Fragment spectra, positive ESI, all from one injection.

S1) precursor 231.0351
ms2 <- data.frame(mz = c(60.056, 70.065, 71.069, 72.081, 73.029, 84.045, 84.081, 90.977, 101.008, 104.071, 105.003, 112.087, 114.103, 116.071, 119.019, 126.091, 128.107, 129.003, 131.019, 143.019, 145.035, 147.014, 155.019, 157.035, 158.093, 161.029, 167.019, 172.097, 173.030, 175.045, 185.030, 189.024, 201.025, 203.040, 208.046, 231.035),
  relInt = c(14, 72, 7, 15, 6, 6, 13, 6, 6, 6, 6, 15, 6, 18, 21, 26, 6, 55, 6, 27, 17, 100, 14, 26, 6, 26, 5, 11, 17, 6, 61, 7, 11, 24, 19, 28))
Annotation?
Losses from the precursor: CO to 203.040, CH2O2 to 185.030, C2H2O3 to 157.035, C3H2O3 to 145.035. Retention 0.2 min.

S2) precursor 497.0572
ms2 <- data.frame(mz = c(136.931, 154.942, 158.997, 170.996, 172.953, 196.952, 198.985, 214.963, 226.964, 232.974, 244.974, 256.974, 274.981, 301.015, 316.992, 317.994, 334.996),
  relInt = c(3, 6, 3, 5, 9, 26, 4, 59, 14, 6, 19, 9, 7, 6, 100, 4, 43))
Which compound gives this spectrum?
Reads as inorganic or metal-containing ion. Retention 0.3 min.

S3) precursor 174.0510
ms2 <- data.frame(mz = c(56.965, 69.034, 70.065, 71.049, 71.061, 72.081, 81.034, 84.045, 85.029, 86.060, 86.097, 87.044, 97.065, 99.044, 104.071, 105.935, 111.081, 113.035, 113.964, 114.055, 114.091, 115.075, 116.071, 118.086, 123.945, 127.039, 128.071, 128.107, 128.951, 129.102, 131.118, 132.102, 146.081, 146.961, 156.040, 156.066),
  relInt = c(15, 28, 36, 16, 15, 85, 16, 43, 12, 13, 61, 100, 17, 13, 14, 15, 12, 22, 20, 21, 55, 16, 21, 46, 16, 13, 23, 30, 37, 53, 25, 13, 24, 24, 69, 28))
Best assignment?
Losses from the precursor: H2O to 156.040. Tentative composition C5H8N3O4+. Retention 0.4 min.

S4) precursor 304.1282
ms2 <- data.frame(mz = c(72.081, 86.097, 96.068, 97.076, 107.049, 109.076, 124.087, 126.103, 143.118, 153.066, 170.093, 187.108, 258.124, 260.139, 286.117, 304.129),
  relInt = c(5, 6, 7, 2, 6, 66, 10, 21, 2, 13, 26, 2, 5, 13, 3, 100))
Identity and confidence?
Losses from the precursor: CO2 to 260.139. Ion C15H18N3O4+, likely [M+H]+ of C15H17N3O4; structure open. Class: Carboxylic acids and derivatives. Retention 0.4 min.
Structure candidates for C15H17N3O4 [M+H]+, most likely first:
Cn1cncc1CC(NC(=O)Cc1ccc(O)cc1)C(=O)O (in silico): 19%
not listed: 81%

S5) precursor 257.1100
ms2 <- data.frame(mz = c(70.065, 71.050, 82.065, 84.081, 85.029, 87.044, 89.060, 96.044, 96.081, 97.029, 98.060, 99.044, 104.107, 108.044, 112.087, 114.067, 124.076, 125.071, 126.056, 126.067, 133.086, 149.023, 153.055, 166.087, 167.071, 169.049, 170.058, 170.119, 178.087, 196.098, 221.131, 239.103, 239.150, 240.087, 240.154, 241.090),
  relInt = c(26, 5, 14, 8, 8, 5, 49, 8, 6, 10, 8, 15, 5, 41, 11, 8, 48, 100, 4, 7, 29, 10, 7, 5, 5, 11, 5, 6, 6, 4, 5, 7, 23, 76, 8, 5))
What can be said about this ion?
Fragments with one fitting formula: 133.086 C6H13O3+, 89.060 C4H9O2+, 70.065 C4H8N+. Commonly read as 133.086 (polyethylene glycol unit), 89.060 (polyethylene glycol unit), 70.065 (proline immonium), though other structures fit. Retention 0.4 min.

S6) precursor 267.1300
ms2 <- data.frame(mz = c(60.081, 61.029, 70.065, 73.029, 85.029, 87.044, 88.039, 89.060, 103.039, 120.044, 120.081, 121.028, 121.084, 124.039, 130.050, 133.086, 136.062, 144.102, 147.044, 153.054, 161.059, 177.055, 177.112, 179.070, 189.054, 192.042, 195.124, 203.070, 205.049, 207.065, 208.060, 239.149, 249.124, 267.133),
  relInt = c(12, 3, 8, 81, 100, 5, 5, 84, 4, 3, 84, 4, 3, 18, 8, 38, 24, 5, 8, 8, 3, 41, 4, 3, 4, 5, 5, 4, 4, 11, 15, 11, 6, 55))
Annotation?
Fragments with one fitting formula: 89.060 C4H9O2+, 85.029 C4H5O2+, 73.029 C3H5O2+. Commonly read as 89.060 (polyethylene glycol unit), 85.029 (the acylcarnitine marker), though other structures fit. Candidate ion formulas, none certain: C8H19N4O6+ (66% of fragment height). Retention 0.4 min.

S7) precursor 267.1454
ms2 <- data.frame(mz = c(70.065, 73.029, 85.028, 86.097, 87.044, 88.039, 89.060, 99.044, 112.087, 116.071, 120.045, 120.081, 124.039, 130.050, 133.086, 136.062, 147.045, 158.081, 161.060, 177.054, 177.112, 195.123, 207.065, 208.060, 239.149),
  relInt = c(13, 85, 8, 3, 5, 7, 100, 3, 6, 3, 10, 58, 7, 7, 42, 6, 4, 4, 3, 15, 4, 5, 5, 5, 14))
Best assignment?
Fragments with one fitting formula: 120.081 C8H10N+, 89.060 C4H9O2+, 73.029 C3H5O2+. Commonly read as 120.081 (phenylalanine immonium), 89.060 (polyethylene glycol unit), though other structures fit. Candidate ion formulas, none certain: C12H19N4O3+ (86% of fragment height). Retention 0.5 min.

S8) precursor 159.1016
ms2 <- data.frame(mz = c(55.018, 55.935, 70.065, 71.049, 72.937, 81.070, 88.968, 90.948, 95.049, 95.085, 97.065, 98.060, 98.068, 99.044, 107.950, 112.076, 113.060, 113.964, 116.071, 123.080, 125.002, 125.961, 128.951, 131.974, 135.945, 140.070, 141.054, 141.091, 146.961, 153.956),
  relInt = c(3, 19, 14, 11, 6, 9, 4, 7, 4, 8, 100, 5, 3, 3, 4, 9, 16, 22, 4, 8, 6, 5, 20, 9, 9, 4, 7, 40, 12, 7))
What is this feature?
Losses from the precursor: H2O to 141.091, C2H6O to 113.060. Fragments with one fitting formula: 141.091 C8H13O2+, 113.060 C6H9O2+, 97.065 C6H9O+. Retention 0.6 min.

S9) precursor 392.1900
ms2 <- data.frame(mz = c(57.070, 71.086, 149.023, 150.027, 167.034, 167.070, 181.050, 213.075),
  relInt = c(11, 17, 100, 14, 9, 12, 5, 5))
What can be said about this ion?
Fragments with one fitting formula: 71.086 C5H11+, 57.070 C4H9+. Retention 0.7 min.

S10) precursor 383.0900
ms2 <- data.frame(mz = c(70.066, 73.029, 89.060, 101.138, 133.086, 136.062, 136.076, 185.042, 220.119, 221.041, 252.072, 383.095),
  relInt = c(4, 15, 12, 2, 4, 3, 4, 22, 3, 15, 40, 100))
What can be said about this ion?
Candidate ion formulas, none certain: C16H19N2O7S+ (85% of fragment height); C10H20N2NaO12+ (90% of fragment height). The first would be C16H18N2O7S as [M+H]+. Assuming C16H19N2O7S+: assigned ions: 185.042 C12H9S+, 136.076 C8H10NO+, 133.086 C6H13O3+, 89.060 C4H9O2+, 73.029 C3H5O2+, 70.066 C4H8N+. Retention 0.7 min.

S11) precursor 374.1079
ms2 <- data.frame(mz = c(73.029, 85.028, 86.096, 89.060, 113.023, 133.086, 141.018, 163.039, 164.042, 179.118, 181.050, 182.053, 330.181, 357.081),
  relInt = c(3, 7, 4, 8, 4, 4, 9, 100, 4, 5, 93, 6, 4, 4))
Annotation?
Peaks explained: 357.081 C15H17O10+, 181.050 C9H9O4+, 163.039 C9H7O3+, 141.018 C6H5O4+, 89.060 C4H9O2+, 85.028 C4H5O2+. [M+NH4]+ of C15H16O10; a weak lead is O=C(O)C=Cc1ccc(O)c(OC2OC(C(=O)O)C(O)C(O)C2O)c1 or something close to it. Retention 0.7 min.

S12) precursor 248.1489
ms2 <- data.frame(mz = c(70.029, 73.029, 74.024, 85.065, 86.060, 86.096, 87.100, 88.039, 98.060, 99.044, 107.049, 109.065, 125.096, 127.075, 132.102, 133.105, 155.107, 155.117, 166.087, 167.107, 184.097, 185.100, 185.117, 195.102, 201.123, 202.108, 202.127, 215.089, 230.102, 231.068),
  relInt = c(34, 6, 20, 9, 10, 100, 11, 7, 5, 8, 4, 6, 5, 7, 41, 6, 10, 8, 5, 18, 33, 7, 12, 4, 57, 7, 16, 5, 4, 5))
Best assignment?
Losses from the precursor: C6H10O5 to 86.096. Ion C11H22NO5+, likely [M+H]+ of C11H21NO5; structure open. Class: Carboxylic acids and derivatives. Retention 0.7 min.

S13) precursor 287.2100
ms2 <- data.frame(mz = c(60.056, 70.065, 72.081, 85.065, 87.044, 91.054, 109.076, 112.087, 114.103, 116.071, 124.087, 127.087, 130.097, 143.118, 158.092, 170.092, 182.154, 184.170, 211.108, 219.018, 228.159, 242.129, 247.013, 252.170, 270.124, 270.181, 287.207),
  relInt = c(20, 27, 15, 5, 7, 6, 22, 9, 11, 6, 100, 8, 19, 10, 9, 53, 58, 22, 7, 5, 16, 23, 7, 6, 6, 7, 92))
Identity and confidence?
Fragments with one fitting formula: 109.076 C6H9N2+, 72.081 C4H10N+, 70.065 C4H8N+. Commonly read as 70.065 (proline immonium), though other structures fit. Retention 1.0 min.

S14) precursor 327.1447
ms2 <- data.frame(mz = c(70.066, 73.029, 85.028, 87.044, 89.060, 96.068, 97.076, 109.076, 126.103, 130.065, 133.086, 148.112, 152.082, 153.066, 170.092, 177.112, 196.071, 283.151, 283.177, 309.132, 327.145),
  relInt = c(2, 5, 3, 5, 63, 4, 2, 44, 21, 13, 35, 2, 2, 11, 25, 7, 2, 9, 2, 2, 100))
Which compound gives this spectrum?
Main product ions: 170.092 C7H12N3O2+, 153.066 C7H9N2O2+, 130.065 C9H8N+, 126.103 C6H12N3+, 109.076 C6H9N2+, 73.029 C3H5O2+. Ion C17H19N4O3+, likely [M+H]+ of C17H18N4O3; structure open. Class: Carboxylic acids and derivatives. Retention 1.0 min.
Structure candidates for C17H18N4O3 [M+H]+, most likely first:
Cn1cncc1CC(NC(=O)Cc1c[nH]c2ccccc12)C(=O)O (in silico): 19%
not listed: 81%

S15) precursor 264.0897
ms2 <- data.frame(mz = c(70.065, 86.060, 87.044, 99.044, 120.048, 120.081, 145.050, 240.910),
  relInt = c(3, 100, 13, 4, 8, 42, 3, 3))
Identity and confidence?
Candidate ion formulas, none certain: C10H18NO5S+ (80% of fragment height). The first would be C10H17NO5S as [M+H]+. Assuming C10H18NO5S+: peaks explained: 120.081 C8H10N+, 120.048 C4H10NOS+, 87.044 C4H7O2+, 86.060 C4H8NO+. Retention 1.4 min.

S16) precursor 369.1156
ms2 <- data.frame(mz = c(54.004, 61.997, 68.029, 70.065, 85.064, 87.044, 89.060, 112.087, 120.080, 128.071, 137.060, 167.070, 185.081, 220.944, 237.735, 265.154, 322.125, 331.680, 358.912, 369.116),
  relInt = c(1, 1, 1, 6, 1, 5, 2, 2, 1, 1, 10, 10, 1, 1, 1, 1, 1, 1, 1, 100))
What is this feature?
Fragments with one fitting formula: 112.087 C5H10N3+, 87.044 C4H7O2+, 70.065 C4H8N+. Commonly read as 70.065 (proline immonium), though other structures fit. Candidate ion formulas, none certain: C13H17N6O7+ (64% of fragment height). Retention 1.5 min.

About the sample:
Source given for the study: environmental samples
Instrument: Q Exactive
Preparation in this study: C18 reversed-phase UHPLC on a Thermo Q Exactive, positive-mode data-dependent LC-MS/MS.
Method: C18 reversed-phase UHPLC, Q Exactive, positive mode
Title: EMP 500 Metabolomics
Repository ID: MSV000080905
